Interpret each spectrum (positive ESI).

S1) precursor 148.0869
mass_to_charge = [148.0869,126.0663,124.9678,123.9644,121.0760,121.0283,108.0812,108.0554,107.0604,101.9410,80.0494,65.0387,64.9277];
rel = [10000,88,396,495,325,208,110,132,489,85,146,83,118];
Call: The ion is C8H10N3+. Retention time: 8.5 min.

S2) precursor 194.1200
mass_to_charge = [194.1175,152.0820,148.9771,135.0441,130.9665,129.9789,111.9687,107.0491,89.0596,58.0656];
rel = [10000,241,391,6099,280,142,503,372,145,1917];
ann = ["precursor","","","C8H7O2+ loss of C3H9N","","","","C7H7O+ loss of C4H9NO","","C3H8N+"]
Call: C11H16NO2+; most likely C11H15NO2 as [M+H]+. No structure assigned. Retention time: 8.3 min.
Ranked candidates for C11H15NO2 [M+H]+: Butyl 4-aminobenzoate, CCCCOC(=O)c1ccc(N)cc1: 0.35; pentyl pyridine-4-carboxylate, CCCCCOC(=O)c1ccncc1: 0.04; none of these: 0.61

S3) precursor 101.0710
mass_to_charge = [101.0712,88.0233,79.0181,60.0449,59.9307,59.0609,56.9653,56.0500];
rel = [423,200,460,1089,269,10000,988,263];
ann = ["precursor","","","C2H6NO+ loss of C2H3N","","C2H7N2+ loss of C2H2O","",""]
Call: C4H9N2O+; most likely C4H8N2O as [M+H]+. No structure assigned. Retention time: 8.2 min.
Ranked candidates for C4H8N2O [M+H]+: N-(1-aminoethenyl)acetamide, C=C(N)NC(C)=O: 0.19; N-(methyliminomethyl)acetamide, CN=CNC(C)=O: 0.07; none of these: 0.74

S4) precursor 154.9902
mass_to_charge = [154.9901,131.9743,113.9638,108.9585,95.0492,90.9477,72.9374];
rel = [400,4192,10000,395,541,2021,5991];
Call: Reads as inorganic or metal-containing ion. Retention time: 8.4 min.

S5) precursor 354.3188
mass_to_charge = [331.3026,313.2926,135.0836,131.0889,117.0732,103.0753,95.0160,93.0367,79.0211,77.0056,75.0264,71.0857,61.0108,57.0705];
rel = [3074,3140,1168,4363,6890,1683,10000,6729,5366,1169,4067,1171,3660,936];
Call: Fragments with one fitting formula: 103.0753 C5H11O2+, 71.0857 C5H11+. Retention time: 8.5 min.

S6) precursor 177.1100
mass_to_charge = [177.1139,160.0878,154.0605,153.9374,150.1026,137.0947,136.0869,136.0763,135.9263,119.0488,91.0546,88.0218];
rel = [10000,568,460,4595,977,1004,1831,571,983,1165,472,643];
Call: No confident match or formula. Retention time: 8.1 min.

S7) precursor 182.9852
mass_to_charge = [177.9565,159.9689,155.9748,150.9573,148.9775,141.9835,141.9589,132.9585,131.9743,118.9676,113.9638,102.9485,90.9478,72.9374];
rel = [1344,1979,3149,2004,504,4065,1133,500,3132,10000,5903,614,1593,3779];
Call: Reads as inorganic or metal-containing ion. Retention time: 8.5 min.

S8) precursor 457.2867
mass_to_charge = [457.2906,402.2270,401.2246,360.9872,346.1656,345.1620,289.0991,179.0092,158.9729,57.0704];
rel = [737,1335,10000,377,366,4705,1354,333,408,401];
ann = ["precursor","","C24H34O3P+ loss of C4H8","","","C20H26O3P+","C16H18O3P+","","","C4H9+"]
Call: C28H42O3P+; most likely C28H41O3P as [M+H]+. No structure assigned. Retention time: 8.6 min.
Ranked candidates for C28H41O3P [M+H]+: CC(C)(C)c1cc(C(C)(C)C)c2op(O)oc3c(C(C)(C)C)cc(C(C)(C)C)cc3c2c1: 0.27; none of these: 0.73

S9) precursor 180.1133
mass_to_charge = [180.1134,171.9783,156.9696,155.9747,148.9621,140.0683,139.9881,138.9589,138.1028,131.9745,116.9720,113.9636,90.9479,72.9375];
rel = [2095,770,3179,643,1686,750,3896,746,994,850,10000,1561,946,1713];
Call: Ion formula probably C9H14N3O+. The call may need more than this one scan. Some main peaks are unassigned, so the spectrum may be mixed. Retention time: 8.5 min.

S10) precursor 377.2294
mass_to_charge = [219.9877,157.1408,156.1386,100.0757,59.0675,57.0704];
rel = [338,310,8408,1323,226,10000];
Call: Fragments with one fitting formula: 156.1386 C9H18NO+, 100.0757 C5H10NO+, 57.0704 C4H9+. Tentative formulas, best first: C17H33N2O7+ 0.13. Retention time: 8.1 min.

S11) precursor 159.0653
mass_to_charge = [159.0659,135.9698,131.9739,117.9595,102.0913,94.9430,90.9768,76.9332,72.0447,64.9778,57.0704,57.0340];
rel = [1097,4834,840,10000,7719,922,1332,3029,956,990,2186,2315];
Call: Reads as inorganic or metal-containing ion. This scan alone may not settle the call. Retention time: 8.2 min.

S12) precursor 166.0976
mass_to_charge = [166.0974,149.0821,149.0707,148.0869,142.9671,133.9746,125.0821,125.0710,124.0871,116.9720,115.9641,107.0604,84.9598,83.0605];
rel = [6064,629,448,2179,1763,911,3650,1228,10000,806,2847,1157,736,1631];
ann = ["precursor","","C8H9N2O+ loss of NH3","C8H10N3+ loss of H2O","","","","C6H9N2O+ loss of C2H3N","C6H10N3+ loss of C2H2O","","","C6H7N2+ loss of C2H5NO","","C4H7N2+ loss of C4H5NO"]
Call: C8H12N3O+; most likely C8H11N3O as [M+H]+. No structure assigned. Retention time: 8.5 min.
Ranked candidates for C8H11N3O [M+H]+: N-(2,5-dimethylpyrimidin-4-yl)acetamide, CC(=O)Nc1nc(C)ncc1C (in silico): 0.09; CC(=O)Nc1cnc(C)nc1C (in silico): 0.04; CC(=O)Nc1nc(C)cnc1C (in silico): 0.04; none of these: 0.83

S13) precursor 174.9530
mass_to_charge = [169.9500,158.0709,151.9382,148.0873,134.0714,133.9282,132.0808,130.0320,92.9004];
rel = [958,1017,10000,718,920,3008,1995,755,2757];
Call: Reads as inorganic or metal-containing ion. Retention time: 8.6 min.

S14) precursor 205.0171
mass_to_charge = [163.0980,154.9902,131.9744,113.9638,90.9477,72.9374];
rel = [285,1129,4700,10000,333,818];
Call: Reads as inorganic or metal-containing ion. Retention time: 8.4 min.

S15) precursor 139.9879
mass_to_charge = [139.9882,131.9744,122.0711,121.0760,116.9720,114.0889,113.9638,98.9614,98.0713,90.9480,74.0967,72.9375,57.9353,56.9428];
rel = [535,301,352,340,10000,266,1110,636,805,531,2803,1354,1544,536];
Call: Probably not a sample metabolite as such: nickel adduct ion, NiC4H6N2+. Retention time: 8.5 min.

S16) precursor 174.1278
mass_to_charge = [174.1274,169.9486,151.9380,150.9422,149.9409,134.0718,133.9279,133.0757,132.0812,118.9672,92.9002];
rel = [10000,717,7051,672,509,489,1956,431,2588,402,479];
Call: The ion is C12H16N+. This scan alone may not settle the call. Retention time: 8.1 min.

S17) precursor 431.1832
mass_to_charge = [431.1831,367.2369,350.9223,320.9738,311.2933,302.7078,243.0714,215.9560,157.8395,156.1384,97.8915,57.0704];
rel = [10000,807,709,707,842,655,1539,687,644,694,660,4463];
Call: Ion formula probably C18H36N2NaO2S3+. Another ion of the same compound would help confirm this. Retention time: 8.1 min.

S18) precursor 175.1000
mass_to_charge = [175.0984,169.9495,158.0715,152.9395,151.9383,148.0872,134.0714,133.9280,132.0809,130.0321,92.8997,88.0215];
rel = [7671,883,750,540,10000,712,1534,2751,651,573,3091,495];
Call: Fragments with one fitting formula: 158.0715 C9H8N3+, 148.0872 C8H10N3+, 132.0809 C9H10N+. Retention time: 8.2 min.

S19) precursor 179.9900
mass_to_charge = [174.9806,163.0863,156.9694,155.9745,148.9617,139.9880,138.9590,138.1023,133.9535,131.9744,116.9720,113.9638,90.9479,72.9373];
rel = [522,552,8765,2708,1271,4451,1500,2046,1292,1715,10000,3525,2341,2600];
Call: Reads as inorganic or metal-containing ion. Retention time: 8.3 min.

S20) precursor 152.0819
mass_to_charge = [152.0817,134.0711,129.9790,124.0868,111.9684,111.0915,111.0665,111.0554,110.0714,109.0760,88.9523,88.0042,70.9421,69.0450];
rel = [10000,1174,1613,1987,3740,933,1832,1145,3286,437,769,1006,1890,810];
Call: Ion formula probably C7H10N3O+. Retention time: 8.3 min.

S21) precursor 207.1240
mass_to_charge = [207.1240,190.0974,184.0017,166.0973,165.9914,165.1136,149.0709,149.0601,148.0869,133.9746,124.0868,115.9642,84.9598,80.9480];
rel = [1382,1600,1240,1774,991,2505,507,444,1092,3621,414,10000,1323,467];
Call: The ion is C10H15N4O+. This scan alone may not settle the call. Some main peaks are unassigned, so the spectrum may be mixed. Retention time: 8.2 min.

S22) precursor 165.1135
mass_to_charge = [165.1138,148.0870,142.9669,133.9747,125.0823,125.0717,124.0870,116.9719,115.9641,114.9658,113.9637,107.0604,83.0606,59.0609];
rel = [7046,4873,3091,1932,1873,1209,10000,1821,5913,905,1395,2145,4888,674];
ann = ["precursor","C8H10N3+ loss of NH3","","","C5H9N4+ loss of C3H4","","C6H10N3+ loss of C2H3N","","","","","C6H7N2+ loss of C2H6N2","C4H7N2+ loss of C4H6N2","C2H7N2+"]
Call: Ion formula probably C8H13N4+. Retention time: 8.2 min.

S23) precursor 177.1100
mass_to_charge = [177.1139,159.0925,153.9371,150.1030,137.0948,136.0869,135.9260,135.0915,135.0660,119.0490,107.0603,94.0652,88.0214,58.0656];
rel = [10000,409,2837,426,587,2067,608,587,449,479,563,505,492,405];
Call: Fragments with one fitting formula: 94.0652 C6H8N+, 58.0656 C3H8N+. Retention time: 8.7 min.

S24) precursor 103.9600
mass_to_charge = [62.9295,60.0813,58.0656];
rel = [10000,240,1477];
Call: Reads as inorganic or metal-containing ion. This scan alone may not settle the call. Retention time: 8.3 min.

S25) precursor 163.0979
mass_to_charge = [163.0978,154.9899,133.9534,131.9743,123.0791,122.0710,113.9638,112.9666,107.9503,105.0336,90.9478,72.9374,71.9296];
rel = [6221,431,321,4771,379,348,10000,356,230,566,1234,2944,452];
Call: Ion formula probably C8H11N4+. The call may need more than this one scan. Some main peaks are unassigned, so the spectrum may be mixed. Retention time: 8.2 min.

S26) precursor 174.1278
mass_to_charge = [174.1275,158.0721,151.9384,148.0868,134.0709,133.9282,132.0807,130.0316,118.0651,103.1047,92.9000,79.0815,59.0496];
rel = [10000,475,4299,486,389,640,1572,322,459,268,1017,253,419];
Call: Ion formula probably C12H16N+. Retention time: 8.6 min.

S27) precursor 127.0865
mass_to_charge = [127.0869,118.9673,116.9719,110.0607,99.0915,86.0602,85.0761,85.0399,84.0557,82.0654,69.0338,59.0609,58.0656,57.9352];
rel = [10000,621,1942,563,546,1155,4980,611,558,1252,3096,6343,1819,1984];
ann = ["precursor","","","C6H8NO+ loss of NH3","C5H11N2+ loss of CO","C4H8NO+ loss of C2H3N","C4H9N2+ loss of C2H2O","C3H5N2O+ loss of C3H6","","C5H8N+ loss of CH3NO","C4H5O+ loss of C2H6N2","C2H7N2+ loss of C4H4O","C3H8N+ loss of C3H3NO",""]
Call: C6H11N2O+; most likely C6H10N2O as [M+H]+. No structure assigned. Retention time: 8.7 min.
Ranked candidates for C6H10N2O [M+H]+: 2,4-dimethyl-4,5-dihydro-1H-pyrimidin-6-one, CC1=NC(C)CC(=O)N1: 0.45; 2-methyl-1,4,5,6-tetrahydro-1,3-diazepin-7-one, CC1=NCCCC(=O)N1: 0.06; none of these: 0.49

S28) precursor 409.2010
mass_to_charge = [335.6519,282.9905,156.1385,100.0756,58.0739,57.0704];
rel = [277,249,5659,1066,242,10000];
ann = ["","","C9H18NO+","C5H10NO+","","C4H9+"]
Call: Tentatively S-(dibutylcarbamoyldisulfanyl) N,N-dibutylcarbamothioate, CCCCN(CCCC)C(=O)SSSC(=O)N(CCCC)CCCC (C18H36N2O2S3, [M+H]+). Retention time: 8.1 min.
Ranked candidates for C18H36N2O2S3 [M+H]+: S-(dibutylcarbamoyldisulfanyl) N,N-dibutylcarbamothioate, CCCCN(CCCC)C(=O)SSSC(=O)N(CCCC)CCCC: 0.66; none of these: 0.34

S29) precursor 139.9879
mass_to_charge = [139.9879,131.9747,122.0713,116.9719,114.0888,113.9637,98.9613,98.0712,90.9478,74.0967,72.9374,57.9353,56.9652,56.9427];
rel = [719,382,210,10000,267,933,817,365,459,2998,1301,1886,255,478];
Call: Reads as inorganic or metal-containing ion. This scan alone may not settle the call. Retention time: 8.0 min.

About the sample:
Sample origin: Homo sapiens
Mass spectrometer: Q Exactive
Preparation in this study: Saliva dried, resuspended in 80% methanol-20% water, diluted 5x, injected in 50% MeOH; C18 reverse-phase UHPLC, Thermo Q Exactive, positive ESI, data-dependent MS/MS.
Material: saliva
Extract: 80% methanol
Time: 10:00 h
Study: SEED - Saliva Dataset
